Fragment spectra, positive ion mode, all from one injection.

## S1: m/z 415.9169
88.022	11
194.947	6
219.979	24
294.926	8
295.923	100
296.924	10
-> Reads as inorganic or metal-containing ion. Observed at 17.4 min.

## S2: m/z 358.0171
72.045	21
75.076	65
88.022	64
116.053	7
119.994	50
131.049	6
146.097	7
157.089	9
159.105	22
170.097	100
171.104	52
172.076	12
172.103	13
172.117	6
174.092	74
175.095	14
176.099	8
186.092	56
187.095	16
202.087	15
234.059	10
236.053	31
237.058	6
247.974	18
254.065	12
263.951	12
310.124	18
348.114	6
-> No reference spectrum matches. No confident formula. Fragments with one fitting formula: 146.097 C10H12N+, 72.045 C3H6NO+. Observed at 17.5 min.

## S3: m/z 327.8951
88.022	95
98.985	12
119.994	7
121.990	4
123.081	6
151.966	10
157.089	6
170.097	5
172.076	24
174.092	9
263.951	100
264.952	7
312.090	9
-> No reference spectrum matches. No confident formula. Fragments with one fitting formula: 123.081 C8H11O+. Observed at 17.4 min.

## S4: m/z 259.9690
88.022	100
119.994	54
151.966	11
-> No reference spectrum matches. Candidate ion formulas, none certain: C8H6NO5S2+ 0.52. Top candidate: [M+H]+ of C8H5NO5S2. Observed at 17.5 min.

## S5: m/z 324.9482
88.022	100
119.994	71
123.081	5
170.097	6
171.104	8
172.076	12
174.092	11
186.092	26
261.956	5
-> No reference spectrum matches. No confident formula. Fragments with one fitting formula: 123.081 C8H11O+. Observed at 17.4 min.

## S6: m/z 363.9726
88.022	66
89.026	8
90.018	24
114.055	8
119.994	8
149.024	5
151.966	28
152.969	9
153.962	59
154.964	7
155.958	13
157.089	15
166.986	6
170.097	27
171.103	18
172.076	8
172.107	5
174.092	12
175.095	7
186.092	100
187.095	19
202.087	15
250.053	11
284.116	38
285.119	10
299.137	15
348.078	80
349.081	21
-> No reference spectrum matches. No confident formula. Fragments with one fitting formula: 114.055 C5H8NO2+. Observed at 17.4 min.

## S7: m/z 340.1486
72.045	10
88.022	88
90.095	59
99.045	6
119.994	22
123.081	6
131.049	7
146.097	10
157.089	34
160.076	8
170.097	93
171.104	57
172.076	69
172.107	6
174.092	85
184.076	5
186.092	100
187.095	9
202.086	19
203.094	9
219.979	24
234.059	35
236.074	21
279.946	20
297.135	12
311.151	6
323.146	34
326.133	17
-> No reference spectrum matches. Candidate ion formulas, none certain: C19H22N3OS+ 0.78. Top candidate: [M+H]+ of C19H21N3OS. If C19H22N3OS+: fragments: 326.133 C18H20N3OS+, 186.092 C12H12NO+, 184.076 C12H10NO+, 172.076 C11H10NO+, 160.076 C10H10NO+, 146.097 C10H12N+, 131.049 C9H7O+, 123.081 C8H11O+, 88.022 C3H6NS+, 72.045 C3H6NO+. Observed at 17.4 min.

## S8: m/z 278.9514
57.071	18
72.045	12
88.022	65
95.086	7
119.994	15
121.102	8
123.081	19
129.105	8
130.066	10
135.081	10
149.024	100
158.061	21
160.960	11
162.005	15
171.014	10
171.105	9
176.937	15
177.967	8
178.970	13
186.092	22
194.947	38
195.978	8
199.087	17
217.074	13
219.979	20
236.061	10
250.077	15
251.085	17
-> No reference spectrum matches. No confident formula. Fragments with one fitting formula: 72.045 C3H6NO+, 57.071 C4H9+. Observed at 17.4 min.

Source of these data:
Source given for the study: environmental samples
Method: amino acid targeted analysis
Material: fracking fluid
Dataset: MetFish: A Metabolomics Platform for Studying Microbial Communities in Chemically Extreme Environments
